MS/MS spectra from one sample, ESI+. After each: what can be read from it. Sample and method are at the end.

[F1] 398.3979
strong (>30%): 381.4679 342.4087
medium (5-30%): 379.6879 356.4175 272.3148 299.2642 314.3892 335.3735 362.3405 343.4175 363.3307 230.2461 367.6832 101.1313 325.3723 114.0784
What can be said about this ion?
The ion is C25H52NO2+. This scan alone may not settle the call. Some main peaks are unassigned, so the spectrum may be mixed. Observed at 2259 s.

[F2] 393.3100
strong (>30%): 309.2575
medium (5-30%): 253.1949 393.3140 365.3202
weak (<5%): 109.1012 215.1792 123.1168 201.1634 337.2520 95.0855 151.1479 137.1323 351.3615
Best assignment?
Ranked ion formulas (unconfirmed): C23H41N2O3+ (66% of fragment height). Observed at 2264 s.

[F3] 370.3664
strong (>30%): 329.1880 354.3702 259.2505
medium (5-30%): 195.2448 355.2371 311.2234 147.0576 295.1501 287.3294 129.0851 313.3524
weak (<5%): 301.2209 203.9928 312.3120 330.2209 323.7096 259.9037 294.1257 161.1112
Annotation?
The ion is C23H48NO2+. This scan alone may not settle the call. Some main peaks are unassigned, so the spectrum may be mixed. Observed at 2266 s.

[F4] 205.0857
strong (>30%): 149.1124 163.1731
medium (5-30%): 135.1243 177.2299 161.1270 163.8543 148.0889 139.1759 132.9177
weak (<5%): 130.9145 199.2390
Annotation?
Tentative composition C12H13O3+. This scan alone may not settle the call. Some main peaks are unassigned, so the spectrum may be mixed. Observed at 2268 s.

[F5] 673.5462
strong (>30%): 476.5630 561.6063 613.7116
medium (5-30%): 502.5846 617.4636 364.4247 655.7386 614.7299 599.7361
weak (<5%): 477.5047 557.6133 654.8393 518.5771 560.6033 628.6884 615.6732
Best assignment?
Likely inorganic or metal-containing ion. (p = 0.65). Observed at 2271 s.

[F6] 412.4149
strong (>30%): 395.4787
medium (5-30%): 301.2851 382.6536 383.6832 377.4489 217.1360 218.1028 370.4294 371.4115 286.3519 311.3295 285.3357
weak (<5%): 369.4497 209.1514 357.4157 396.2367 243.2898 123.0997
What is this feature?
Tentative composition C26H54NO2+. This scan alone may not settle the call. Some main peaks are unassigned, so the spectrum may be mixed. Observed at 2273 s.

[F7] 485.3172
strong (>30%): 429.2550 [C26H38O3P+ loss of C4H8]
medium (5-30%): 485.3180 [C30H46O3P+ precursor] 373.1928 [C22H30O3P+ loss of C8H16]
Annotation?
Tentative composition C30H46O3P+. (p = 0.60). Observed at 2275 s.

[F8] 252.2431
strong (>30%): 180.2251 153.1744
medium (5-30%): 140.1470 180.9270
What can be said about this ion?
The ion is C15H30N3+. This scan alone may not settle the call. Some main peaks are unassigned, so the spectrum may be mixed. Observed at 2276 s.

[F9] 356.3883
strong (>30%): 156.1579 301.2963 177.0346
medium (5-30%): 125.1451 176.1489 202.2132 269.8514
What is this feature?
Tentative composition C23H50NO+. This scan alone may not settle the call. Some main peaks are unassigned, so the spectrum may be mixed. Observed at 2281 s.

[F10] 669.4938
strong (>30%): 486.4277 610.4201 [C32H62NNaO6P+ loss of C3H9N]
medium (5-30%): 146.9817 [C2H5NaO4P+] 669.4839
weak (<5%): 464.4459 446.4354
Best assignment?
Tentatively the lipid SM 30:1;O2 (C35H71N2O6P, [M+Na]+). (p = 0.54). Observed at 2289 s.

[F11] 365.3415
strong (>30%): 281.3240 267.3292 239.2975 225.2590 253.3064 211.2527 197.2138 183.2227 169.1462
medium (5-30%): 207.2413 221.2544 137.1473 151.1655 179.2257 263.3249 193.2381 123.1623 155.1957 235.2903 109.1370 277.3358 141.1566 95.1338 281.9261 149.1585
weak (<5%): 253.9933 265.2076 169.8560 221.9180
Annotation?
The ion is C24H45O2+. This scan alone may not settle the call. Some main peaks are unassigned, so the spectrum may be mixed. Observed at 2292 s.

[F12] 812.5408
strong (>30%): 527.3706 207.9979 184.0733 [C5H15NO4P+] 629.4742 146.9818 120.9661
medium (5-30%): 651.3619 605.5499 [C39H73O4+] 611.4650 95.0856 [C7H11+] 110.0213 185.0772 441.2354
weak (<5%): 627.5339 [C41H71O4+ loss of C3H8NO6P] 486.2049 505.3900 [C31H53O5+] 109.1011 [C8H13+] 513.2567 125.0002 367.2833 121.1014 97.1015 315.0950 572.3317 135.1172 499.3718 186.0778 433.1718 499.3425 710.4354 265.2523 434.1762 485.2076 245.0211
What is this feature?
Tentatively the lipid PS 38:4 (C44H78NO10P, [M+H]+). (p = 0.50). Observed at 2295 s.

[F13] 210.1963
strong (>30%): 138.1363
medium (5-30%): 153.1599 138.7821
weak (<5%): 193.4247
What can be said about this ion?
The ion is C12H24N3+. This scan alone may not settle the call. Some main peaks are unassigned, so the spectrum may be mixed. Observed at 2298 s.

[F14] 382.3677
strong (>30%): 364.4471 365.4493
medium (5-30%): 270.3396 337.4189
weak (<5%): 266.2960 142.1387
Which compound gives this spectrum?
The ion is C24H48NO2+. This scan alone may not settle the call. Some main peaks are unassigned, so the spectrum may be mixed. Observed at 2299 s.

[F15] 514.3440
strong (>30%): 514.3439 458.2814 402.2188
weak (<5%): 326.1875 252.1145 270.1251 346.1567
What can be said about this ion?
Neutral losses: C4H8 to 458.2814. Ranked ion formulas (unconfirmed): C31H49NO3P+ (100% of fragment height). Observed at 2301 s.

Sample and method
Species: Homo sapiens
Instrument: LTQ Orbitrap Velos
Sample metadata: treatment: icMERS-CoV infection; time: 24 h; method: lipidomics LC-MS/MS positive mode, HSS T3 column, LTQ Orbitrap Velos; material: primary human airway epithelial cells
Title: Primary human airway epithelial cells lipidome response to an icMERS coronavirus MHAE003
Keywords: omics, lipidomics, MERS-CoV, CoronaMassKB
